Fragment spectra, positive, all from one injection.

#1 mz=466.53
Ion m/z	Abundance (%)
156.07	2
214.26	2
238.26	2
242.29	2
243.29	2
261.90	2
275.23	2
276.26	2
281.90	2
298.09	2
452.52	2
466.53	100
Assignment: Tentative composition C32H68N+. A better scan would help confirm this. tR 10.0 min.

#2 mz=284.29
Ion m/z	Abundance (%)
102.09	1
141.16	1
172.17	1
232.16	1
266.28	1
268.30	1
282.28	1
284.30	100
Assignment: Tentative composition C18H38NO+. tR 9.1 min.

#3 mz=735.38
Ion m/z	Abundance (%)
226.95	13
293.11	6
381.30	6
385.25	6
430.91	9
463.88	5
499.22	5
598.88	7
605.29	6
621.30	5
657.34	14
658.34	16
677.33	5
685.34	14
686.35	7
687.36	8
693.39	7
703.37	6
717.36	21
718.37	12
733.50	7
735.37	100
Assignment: Tentative composition C43H51N4O7+. Estimated probability 0.57. tR 9.7 min.
Candidates for C43H50N4O7 [M+H]+, with the chance of each: COC(=O)C1=C2Nc3ccccc3C23CCN2C(O)C4(CC5CC67CCOC6CCN6CCC8(c9cccc(OC)c9N(C4)C58O)C67)C4OCCC4(C1)C23 0.20; COC(=O)C1=C2Nc3ccccc3C23CCN2CC4(CC5CC67CCOC6CC[N+]6([O-])CCC8(c9cccc(OC)c9N(C4)C58O)C76)C4OCCC4(C1)C23 0.11; COC(=O)C1(O)CC23CCOC2C2(CC4CC56CCOC5CCN5CCC7(c8cccc(OC)c8N(C2)C47O)C56)CN2CCc4c(n1c1ccccc41)C23 0.06; COC(=O)C1(O)CC23CCOC2C2(CC4CC56CCOC5CCN5CCC7(c8cccc(OC)c8N(C2)C47O)C56)CN2CCC4(C1=Nc1ccccc14)C23 0.05; none of these 0.58

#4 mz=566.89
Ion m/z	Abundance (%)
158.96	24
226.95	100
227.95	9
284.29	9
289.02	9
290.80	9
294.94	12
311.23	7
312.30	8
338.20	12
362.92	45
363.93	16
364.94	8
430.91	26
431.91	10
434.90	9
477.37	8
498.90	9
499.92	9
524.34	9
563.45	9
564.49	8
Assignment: Reads as inorganic or metal-containing ion. Estimated probability 0.80. tR 10.6 min.

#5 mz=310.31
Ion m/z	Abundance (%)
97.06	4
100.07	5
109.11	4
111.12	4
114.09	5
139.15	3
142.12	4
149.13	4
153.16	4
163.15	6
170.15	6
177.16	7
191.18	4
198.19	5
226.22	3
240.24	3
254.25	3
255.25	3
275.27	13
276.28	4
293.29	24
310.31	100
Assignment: Tentatively the lipid FA 20:1 amide (C20H39NO, [M+H]+). Estimated probability 0.57. tR 9.3 min.

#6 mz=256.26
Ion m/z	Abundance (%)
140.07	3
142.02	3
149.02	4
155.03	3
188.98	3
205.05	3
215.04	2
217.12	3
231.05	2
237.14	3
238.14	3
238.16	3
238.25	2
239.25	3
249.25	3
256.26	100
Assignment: Tentative composition C16H34NO+. A better scan would help confirm this. tR 9.3 min.

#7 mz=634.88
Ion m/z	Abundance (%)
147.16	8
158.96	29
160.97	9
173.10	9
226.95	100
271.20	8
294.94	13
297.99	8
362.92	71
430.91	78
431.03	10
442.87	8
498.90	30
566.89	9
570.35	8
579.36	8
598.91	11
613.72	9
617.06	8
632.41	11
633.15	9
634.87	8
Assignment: Reads as inorganic or metal-containing ion. Estimated probability 0.80. tR 10.8 min.

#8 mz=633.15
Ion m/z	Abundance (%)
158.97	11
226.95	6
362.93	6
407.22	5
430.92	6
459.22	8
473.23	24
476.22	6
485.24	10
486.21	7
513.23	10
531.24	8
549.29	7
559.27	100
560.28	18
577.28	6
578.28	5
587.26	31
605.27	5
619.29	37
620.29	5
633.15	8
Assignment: Tentative composition C27H30NaO16+. A better scan would help confirm this. tR 9.8 min.

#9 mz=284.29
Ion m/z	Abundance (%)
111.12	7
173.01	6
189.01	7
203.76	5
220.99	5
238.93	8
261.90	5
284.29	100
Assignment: Tentative composition C18H38NO+. tR 10.6 min.

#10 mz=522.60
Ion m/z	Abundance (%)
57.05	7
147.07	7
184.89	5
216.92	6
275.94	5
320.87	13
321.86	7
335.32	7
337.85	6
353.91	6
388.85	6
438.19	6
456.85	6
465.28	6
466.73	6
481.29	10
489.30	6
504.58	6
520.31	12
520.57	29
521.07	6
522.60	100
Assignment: Tentative composition C36H76N+. A better scan would help confirm this. tR 10.4 min.

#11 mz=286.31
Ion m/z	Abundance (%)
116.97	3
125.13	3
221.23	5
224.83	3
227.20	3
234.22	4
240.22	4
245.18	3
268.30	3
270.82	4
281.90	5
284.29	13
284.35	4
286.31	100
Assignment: Tentative composition C18H40NO+. tR 9.4 min.

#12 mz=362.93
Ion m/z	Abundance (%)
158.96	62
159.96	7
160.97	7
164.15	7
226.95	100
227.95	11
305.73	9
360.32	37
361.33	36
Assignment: Reads as inorganic or metal-containing ion. A better scan would help confirm this. Estimated probability 0.60. tR 10.7 min.

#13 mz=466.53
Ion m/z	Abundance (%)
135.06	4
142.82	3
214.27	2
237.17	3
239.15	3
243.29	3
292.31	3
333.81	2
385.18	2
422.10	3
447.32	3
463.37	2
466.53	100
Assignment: Tentative composition C32H68N+. A better scan would help confirm this. tR 9.5 min.

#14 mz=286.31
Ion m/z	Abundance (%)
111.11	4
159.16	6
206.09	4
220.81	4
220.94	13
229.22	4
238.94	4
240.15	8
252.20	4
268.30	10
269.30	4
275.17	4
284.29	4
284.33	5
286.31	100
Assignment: Ion formula C18H40NO+; adduct and structure open. A better scan would help confirm this. tR 8.8 min.

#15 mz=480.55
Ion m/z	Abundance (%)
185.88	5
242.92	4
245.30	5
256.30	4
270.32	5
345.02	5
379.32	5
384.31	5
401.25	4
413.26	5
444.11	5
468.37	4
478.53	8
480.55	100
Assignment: Tentative composition C33H70N+. A better scan would help confirm this. tR 10.4 min.

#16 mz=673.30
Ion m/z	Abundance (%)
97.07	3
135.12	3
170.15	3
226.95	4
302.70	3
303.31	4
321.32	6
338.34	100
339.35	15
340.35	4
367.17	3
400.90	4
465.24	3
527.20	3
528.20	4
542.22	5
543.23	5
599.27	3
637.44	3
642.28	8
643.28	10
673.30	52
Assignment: Tentative composition C38H42N4NaO6+. A better scan would help confirm this. tR 10.3 min.

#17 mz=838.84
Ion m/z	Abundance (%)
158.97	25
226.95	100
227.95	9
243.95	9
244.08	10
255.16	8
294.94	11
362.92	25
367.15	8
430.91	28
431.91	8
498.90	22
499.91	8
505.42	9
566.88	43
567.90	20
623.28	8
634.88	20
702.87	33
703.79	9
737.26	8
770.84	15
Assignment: Reads as salt cluster ion (C12H8O20F6Na11+). Estimated probability 0.77. tR 10.8 min.

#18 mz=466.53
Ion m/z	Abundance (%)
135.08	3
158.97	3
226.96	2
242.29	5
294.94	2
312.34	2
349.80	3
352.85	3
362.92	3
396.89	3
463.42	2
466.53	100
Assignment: Tentative composition C32H68N+. A better scan would help confirm this. tR 10.6 min.

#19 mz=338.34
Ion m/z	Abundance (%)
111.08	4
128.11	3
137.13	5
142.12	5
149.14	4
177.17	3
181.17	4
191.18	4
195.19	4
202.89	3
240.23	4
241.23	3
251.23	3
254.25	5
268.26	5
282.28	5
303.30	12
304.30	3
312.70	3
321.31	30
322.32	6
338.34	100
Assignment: Ion formula C22H44NO+; adduct and structure open. Estimated probability 0.91. tR 10.7 min.

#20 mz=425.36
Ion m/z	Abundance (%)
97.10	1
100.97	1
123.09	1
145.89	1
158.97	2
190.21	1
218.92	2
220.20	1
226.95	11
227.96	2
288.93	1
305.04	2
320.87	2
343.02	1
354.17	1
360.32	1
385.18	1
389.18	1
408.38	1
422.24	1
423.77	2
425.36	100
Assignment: Tentative composition C24H50NaO4+. This ion alone may not settle the call. tR 10.6 min.

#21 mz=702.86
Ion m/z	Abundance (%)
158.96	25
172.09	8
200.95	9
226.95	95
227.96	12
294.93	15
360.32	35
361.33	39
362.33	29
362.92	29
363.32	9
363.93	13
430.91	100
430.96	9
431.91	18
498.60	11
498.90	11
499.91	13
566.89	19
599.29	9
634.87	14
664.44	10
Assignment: Reads as salt cluster ion (C10H6O16F6Na9+). A better scan would help confirm this. Estimated probability 0.89. tR 10.4 min.

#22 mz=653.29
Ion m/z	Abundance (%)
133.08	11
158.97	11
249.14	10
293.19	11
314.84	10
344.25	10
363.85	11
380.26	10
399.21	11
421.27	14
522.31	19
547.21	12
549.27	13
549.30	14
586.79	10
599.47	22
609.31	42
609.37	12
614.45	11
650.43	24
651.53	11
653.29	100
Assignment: Tentative composition C37H41N4O7+. A better scan would help confirm this. tR 9.6 min.

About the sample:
Source: Cyanobacteria
Acquired on: maXis
Preparation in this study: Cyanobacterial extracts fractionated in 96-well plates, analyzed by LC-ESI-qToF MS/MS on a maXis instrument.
Method: LC-ESI-qToF MS/MS, maXis
Study: Cyanobacteria
